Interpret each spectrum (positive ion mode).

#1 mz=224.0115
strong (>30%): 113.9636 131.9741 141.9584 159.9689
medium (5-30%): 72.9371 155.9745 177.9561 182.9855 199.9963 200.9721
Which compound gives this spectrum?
Reads as iron adduct ion (FeC7H10N3O2+). Observed at 103 s.

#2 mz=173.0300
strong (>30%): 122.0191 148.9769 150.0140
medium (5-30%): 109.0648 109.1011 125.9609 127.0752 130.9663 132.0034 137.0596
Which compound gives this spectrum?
Formula: undetermined. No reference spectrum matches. Observed at 104 s.

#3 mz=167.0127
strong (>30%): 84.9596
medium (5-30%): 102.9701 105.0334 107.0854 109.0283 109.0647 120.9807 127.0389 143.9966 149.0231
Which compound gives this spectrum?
Likely inorganic or metal-containing ion. This scan alone may not settle the call. Observed at 105 s.

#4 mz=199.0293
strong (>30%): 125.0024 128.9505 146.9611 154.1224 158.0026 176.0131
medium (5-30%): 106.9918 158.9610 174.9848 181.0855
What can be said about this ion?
Formula: undetermined. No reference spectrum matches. Observed at 105 s.

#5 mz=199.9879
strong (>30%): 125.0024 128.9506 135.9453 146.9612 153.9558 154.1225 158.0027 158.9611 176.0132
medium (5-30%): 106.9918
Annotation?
Reads as iron adduct ion (FeC5H8N2O3+). Observed at 106 s.

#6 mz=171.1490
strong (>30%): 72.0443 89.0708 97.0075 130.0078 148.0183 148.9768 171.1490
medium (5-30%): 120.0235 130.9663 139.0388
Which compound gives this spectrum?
Best ion formula, uncertain: C9H19N2O+. This scan alone may not settle the call. Much of the strong signal is not assigned to this ion. Observed at 106 s.

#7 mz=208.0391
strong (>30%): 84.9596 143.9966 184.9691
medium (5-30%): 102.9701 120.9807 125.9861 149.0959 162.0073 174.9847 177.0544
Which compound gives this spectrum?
Formula: undetermined. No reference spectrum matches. Observed at 106 s.

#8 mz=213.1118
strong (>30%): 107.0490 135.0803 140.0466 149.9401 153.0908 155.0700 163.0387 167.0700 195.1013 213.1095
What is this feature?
Losses from the precursor: H2O to 195.1013, C2H6O to 167.0700, C2H4O2 to 153.0908. Low-mass fragments fit 155.0700 C8H11O3+, 135.0803 C9H11O+, 107.0490 C7H7O+. Formula: undetermined. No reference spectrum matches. Observed at 106 s.

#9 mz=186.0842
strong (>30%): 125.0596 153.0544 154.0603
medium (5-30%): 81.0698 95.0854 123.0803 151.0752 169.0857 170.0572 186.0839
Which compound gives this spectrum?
Likely 3,4,5-Trimethoxyphenol, COc1cc(O)cc(OC)c1OC or a close isomer (C9H12O4, [M+H]+). Likely class: Phenols. What was isolated is the M+1 isotope of that ion. Observed at 108 s.

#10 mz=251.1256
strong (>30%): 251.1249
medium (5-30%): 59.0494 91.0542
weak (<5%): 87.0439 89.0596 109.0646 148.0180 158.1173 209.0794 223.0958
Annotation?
Best ion formula, uncertain: C12H20NaO4+. This scan alone may not settle the call. Observed at 109 s.
Peak assignments: 59.0494 C3H7O+; 87.0439 C4H7O2+; 89.0596 C4H9O2+; 91.0542 C7H7+; 109.0646 C7H9O+; 251.1249 C12H20NaO4+ precursor

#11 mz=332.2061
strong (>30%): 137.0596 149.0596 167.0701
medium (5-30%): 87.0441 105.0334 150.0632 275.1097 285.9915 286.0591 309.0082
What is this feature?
C16H30NO6+; most likely C16H26O6 as [M+NH4]+. No structure assigned. This scan alone may not settle the call. Observed at 111 s.
Peak assignments: 87.0441 C4H7O2+; 105.0334 C7H5O+; 137.0596 C8H9O2+; 149.0596 C9H9O2+; 167.0701 C9H11O3+

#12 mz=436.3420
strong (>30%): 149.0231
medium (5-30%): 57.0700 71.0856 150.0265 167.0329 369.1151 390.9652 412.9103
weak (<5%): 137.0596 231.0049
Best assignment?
C26H46NO4+; most likely C26H42O4 as [M+NH4]+. No structure assigned. Observed at 113 s.
Peak assignments: 57.0700 C4H9+; 71.0856 C5H11+; 137.0596 C8H9O2+; 149.0231 C8H5O3+; 167.0329 C8H7O4+
Ranked candidates for C26H42O4 [M+NH4]+: 11% Dinonyl phthalate, CCCCCCCCCOC(=O)c1ccccc1C(=O)OCCCCCCCCC; 5% Octyl decyl phthalate, CCCCCCCCCCOC(=O)c1ccccc1C(=O)OCCCCCCCC; 4% 1-O-heptyl 2-O-undecyl benzene-1,2-dicarboxylate, CCCCCCCCCCCOC(=O)c1ccccc1C(=O)OCCCCCCC; 3% bis(2-ethylheptyl) benzene-1,2-dicarboxylate, CCCCCC(CC)COC(=O)c1ccccc1C(=O)OCC(CC)CCCCC; 77% not listed

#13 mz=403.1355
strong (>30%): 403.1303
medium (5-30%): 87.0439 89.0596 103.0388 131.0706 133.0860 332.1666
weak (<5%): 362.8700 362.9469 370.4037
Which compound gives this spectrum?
Low-mass fragments fit 133.0860 C6H13O3+, 131.0706 C6H11O3+, 103.0388 C4H7O3+, 89.0596 C4H9O2+, 87.0439 C4H7O2+. Possible markers: 133.0860 (polyethylene glycol unit), 89.0596 (polyethylene glycol unit). Formula: undetermined. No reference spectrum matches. Observed at 113 s.

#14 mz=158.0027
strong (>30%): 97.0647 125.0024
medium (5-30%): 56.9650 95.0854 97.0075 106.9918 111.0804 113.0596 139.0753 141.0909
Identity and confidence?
Formula: undetermined. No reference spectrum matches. Observed at 114 s.

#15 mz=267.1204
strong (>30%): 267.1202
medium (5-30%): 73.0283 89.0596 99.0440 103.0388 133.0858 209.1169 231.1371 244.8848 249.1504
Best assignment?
C12H20NaO5+; most likely C12H20O5 as [M+Na]+. No structure assigned. This scan alone may not settle the call. Observed at 116 s.
Peak assignments: 73.0283 C3H5O2+; 89.0596 C4H9O2+; 99.0440 C5H7O2+; 103.0388 C4H7O3+; 133.0858 C6H13O3+; 209.1169 C12H17O3+ (H3NaO2 lost); 267.1202 C12H20NaO5+ precursor

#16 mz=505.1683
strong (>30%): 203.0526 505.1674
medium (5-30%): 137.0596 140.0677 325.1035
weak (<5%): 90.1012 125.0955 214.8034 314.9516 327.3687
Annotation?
[M+Na]+ of C23H30O11; a weak lead is Hovetrichoside A, COc1cc(C(CO)C(OC2OC(CO)C(O)C(O)C2O)c2ccc(O)c(OC)c2)ccc1O or something close to it. Likely class: Stilbenes. Observed at 118 s.
Peak assignments: 125.0955 C8H13O+; 137.0596 C8H9O2+; 203.0526 C6H12NaO6+; 325.1035 C17H18NaO5+; 505.1674 C23H30NaO11+ precursor
Ranked candidates for C23H30O11 [M+Na]+: 59% Hovetrichoside A, COc1cc(C(CO)C(OC2OC(CO)C(O)C(O)C2O)c2ccc(O)c(OC)c2)ccc1O; 41% not listed

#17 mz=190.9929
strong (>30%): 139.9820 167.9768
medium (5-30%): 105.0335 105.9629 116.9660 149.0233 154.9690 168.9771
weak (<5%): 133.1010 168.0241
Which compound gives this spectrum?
Likely inorganic or metal-containing ion. Observed at 119 s.

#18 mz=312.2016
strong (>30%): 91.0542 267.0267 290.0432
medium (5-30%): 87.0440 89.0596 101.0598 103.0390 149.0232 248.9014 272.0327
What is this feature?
Best ion formula, uncertain: C13H30NO7+. This scan alone may not settle the call. Much of the strong signal is not assigned to this ion. Observed at 120 s.

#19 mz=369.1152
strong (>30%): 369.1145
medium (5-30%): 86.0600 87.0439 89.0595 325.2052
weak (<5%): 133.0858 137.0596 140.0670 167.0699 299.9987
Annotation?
Ion formula C15H22NaO9+; adduct and structure open. This scan alone may not settle the call. Observed at 120 s.

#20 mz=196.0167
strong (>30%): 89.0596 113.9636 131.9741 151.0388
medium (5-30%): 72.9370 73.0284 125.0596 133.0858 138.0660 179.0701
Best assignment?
Reads as iron adduct ion (FeC6H10N3O+). Observed at 120 s.

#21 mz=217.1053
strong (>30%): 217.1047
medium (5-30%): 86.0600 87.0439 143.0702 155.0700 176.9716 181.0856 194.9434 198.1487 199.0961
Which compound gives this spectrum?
Best ion formula, uncertain: C9H14N4NaO+. This scan alone may not settle the call. Observed at 120 s.

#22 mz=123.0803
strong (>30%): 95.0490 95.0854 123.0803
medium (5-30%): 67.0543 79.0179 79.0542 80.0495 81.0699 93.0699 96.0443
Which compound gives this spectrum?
C8H11O+; most likely C8H10O as [M+H]+. No structure assigned. Observed at 121 s.
Peak assignments: 67.0543 C5H7+ (C3H4O lost); 79.0179 C5H3O+ (C3H8 lost); 79.0542 C6H7+ (C2H4O lost); 81.0699 C6H9+ (C2H2O lost); 93.0699 C7H9+ (CH2O lost); 95.0490 C6H7O+ (C2H4 lost); 95.0854 C7H11+ (CO lost); 123.0803 C8H11O+ precursor

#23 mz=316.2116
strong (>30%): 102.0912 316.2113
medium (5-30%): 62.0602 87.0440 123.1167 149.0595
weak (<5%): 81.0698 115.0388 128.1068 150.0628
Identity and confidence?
C16H30NO5+; most likely C16H29NO5 as [M+H]+. No structure assigned. Likely class: Fatty Acyls. Observed at 122 s.
Peak assignments: 62.0602 C2H8NO+; 81.0698 C6H9+; 87.0440 C4H7O2+; 102.0912 C5H12NO+; 123.1167 C9H15+; 149.0595 C9H9O2+; 316.2113 C16H30NO5+ precursor
Ranked candidates for C16H29NO5 [M+H]+: 11% COC(=O)CCC(=O)OCCN1C(C)(C)CC(O)CC1(C)C; 3% CC1(C)CC(OC(=O)CCCC(=O)O)CC(C)(C)N1CCO (in silico); 3% COC(=O)CCC(=O)OC1CC(C)(C)N(CCO)C(C)(C)C1 (in silico); 83% not listed

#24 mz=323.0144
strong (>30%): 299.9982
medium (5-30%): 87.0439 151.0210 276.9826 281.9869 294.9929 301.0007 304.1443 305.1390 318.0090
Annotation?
Reads as iron adduct ion (FeC12H15N2O3S+). Observed at 123 s.

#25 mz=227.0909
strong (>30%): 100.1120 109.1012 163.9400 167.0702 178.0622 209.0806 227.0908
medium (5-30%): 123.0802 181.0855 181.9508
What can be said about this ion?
C11H15O5+; most likely C11H14O5 as [M+H]+. No structure assigned. Observed at 124 s.
Peak assignments: 109.1012 C8H13+; 123.0802 C8H11O+; 167.0702 C9H11O3+ (C2H4O2 lost); 178.0622 C10H10O3+•; 181.0855 C10H13O3+ (CH2O2 lost); 209.0806 C11H13O4+ (H2O lost); 227.0908 C11H15O5+ precursor

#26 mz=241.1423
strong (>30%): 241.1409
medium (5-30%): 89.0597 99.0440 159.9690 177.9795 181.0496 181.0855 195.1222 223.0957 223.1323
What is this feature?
Losses from the precursor: H2O to 223.1323. Low-mass fragments fit 99.0440 C5H7O2+, 89.0597 C4H9O2+. Possible markers: 89.0597 (polyethylene glycol unit). Formula: undetermined. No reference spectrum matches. Observed at 124 s.

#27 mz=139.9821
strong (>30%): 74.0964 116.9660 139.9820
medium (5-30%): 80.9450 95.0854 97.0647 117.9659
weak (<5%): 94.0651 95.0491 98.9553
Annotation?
Formula: undetermined. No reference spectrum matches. Observed at 125 s.

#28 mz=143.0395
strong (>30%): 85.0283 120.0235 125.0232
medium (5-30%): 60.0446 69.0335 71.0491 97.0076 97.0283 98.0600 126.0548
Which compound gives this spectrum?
Low-mass fragments fit 98.0600 C5H8NO+, 71.0491 C4H7O+, 69.0335 C4H5O+. Formula: undetermined. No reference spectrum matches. Observed at 127 s.

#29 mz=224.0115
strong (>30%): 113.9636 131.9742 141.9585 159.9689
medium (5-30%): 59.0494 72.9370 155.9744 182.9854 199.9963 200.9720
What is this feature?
Reads as iron adduct ion (FeC7H10N3O2+). Observed at 128 s.

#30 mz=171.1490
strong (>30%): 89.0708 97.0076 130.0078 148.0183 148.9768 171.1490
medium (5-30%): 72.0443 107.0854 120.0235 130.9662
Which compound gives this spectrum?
Best ion formula, uncertain: C9H19N2O+. This scan alone may not settle the call. Much of the strong signal is not assigned to this ion. Observed at 128 s.

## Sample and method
Source given for the study: built environment
Mass spectrometer: Q Exactive
Study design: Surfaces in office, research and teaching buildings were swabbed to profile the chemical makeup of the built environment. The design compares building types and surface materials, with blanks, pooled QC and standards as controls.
Method: C18 positive ESI Q Exactive Plus
Extract: 50% ethanol
Material: linoleum surface swab
Setting: research building
Surface location: floor_Lab
Project: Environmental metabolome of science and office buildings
Tags: built environment
Repository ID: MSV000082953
